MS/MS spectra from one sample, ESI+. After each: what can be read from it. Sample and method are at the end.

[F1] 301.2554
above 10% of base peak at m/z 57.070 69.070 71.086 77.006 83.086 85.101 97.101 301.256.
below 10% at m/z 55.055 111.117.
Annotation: Tentative formulas, best first: C18H37OS+ (score 0.20, explains 100%). By mass alone: 111.117 C8H15+, 97.101 C7H13+, 85.101 C6H13+, 83.086 C6H11+, 71.086 C5H11+, 69.070 C5H9+, 57.070 C4H9+, 55.055 C4H7+. RT 317 s.

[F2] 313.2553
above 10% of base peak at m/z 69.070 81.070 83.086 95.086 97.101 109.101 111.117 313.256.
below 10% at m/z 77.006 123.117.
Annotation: Tentative formulas, best first: C19H37OS+ (score 0.13, explains 100%). By mass alone: 123.117 C9H15+, 111.117 C8H15+, 109.101 C8H13+, 97.101 C7H13+, 95.086 C7H11+, 83.086 C6H11+, 81.070 C6H9+, 69.070 C5H9+. RT 318 s.

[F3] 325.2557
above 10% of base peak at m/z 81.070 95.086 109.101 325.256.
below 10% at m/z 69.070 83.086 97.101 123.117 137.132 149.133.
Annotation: Tentative composition C20H37OS+. RT 318 s.
Peak formulas, by exact mass: m/z 325.256 C20H37OS+ (precursor); m/z 149.133 C11H17+ (C9H20OS lost); m/z 137.132 C10H17+ (C10H20OS lost); m/z 123.117 C9H15+; m/z 109.101 C8H13+; m/z 97.101 C7H13+; m/z 95.086 C7H11+; m/z 83.086 C6H11+; m/z 81.070 C6H9+; m/z 69.070 C5H9+

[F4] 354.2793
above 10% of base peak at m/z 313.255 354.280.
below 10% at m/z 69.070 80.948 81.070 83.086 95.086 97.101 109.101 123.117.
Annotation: Tentative composition C24H36NO+. RT 319 s.

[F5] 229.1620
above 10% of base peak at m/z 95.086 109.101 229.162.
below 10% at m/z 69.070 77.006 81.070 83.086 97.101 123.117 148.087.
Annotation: By mass alone: 123.117 C9H15+, 109.101 C8H13+, 97.101 C7H13+, 95.086 C7H11+, 83.086 C6H11+, 81.070 C6H9+, 69.070 C5H9+. RT 320 s.

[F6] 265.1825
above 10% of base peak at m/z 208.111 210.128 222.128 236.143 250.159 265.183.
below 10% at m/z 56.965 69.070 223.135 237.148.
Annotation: No annotation. RT 321 s.

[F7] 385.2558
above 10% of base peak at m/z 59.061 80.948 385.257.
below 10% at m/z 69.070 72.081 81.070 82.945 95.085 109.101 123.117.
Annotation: By mass alone: 123.117 C9H15+, 109.101 C8H13+, 95.085 C7H11+, 81.070 C6H9+, 72.081 C4H10N+, 69.070 C5H9+, 59.061 C2H7N2+. RT 321 s.

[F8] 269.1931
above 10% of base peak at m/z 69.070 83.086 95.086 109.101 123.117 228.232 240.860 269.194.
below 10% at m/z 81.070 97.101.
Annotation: By mass alone: 123.117 C9H15+, 109.101 C8H13+, 97.101 C7H13+, 95.086 C7H11+, 83.086 C6H11+, 81.070 C6H9+, 69.070 C5H9+. RT 321 s.

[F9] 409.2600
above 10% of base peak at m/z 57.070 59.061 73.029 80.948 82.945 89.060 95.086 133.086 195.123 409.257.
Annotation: By mass alone: 133.086 C6H13O3+, 95.086 C7H11+, 89.060 C4H9O2+, 73.029 C3H5O2+, 59.061 C2H7N2+. Often a marker: 133.086 (polyethylene glycol unit), 89.060 (polyethylene glycol unit); isomers are possible. RT 321 s.

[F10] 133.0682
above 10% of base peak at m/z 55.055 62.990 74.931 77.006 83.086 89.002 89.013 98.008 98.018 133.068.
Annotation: C6H13OS+; most likely C6H12OS as [M+H]+. No structure assigned. RT 322 s.

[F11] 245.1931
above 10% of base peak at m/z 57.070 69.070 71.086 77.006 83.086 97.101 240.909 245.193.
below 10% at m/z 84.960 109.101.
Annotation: C14H29OS+; most likely C14H28OS as [M+H]+. No structure assigned. RT 324 s.
Peak formulas, by exact mass: m/z 245.193 C14H29OS+ (precursor); m/z 109.101 C8H13+ (C6H16OS lost); m/z 97.101 C7H13+ (C7H16OS lost); m/z 83.086 C6H11+ (C8H18OS lost); m/z 77.006 C2H5OS+ (C12H24 lost); m/z 71.086 C5H11+ (C9H18OS lost); m/z 69.070 C5H9+ (C9H20OS lost); m/z 57.070 C4H9+ (C10H20OS lost)

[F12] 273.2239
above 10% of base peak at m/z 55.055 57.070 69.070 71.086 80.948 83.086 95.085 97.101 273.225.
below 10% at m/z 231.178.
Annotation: Mass differences fit C3H6 to 231.178. By mass alone: 97.101 C7H13+, 83.086 C6H11+, 71.086 C5H11+, 69.070 C5H9+, 57.070 C4H9+, 55.055 C4H7+. RT 325 s.

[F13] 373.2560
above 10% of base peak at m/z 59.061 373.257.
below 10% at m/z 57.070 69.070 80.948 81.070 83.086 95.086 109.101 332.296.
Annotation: By mass alone: 109.101 C8H13+, 95.086 C7H11+, 83.086 C6H11+, 81.070 C6H9+, 69.070 C5H9+, 59.061 C2H7N2+, 57.070 C4H9+. RT 326 s.

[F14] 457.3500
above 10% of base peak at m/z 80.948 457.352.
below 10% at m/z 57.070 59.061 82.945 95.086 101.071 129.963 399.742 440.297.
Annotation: By mass alone: 101.071 C4H9N2O+, 95.086 C7H11+, 57.070 C4H9+. RT 327 s.

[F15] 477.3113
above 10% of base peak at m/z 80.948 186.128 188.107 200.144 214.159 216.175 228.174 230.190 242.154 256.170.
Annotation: Tentative composition C30H41N2O3+. RT 328 s.
Peak formulas, by exact mass: m/z 256.170 C17H22NO+; m/z 242.154 C16H20NO+; m/z 230.190 C16H24N+; m/z 228.174 C16H22N+; m/z 216.175 C15H22N+; m/z 214.159 C15H20N+; m/z 200.144 C14H18N+; m/z 188.107 C12H14NO+; m/z 186.128 C13H16N+

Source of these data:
Source given for the study: environmental samples
Acquired on: Q Exactive
Study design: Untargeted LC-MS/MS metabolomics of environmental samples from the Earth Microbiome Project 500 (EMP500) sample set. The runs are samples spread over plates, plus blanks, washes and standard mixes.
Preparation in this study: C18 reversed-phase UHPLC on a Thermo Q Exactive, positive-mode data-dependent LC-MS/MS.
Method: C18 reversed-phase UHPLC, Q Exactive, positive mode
Data set: EMP 500 Metabolomics
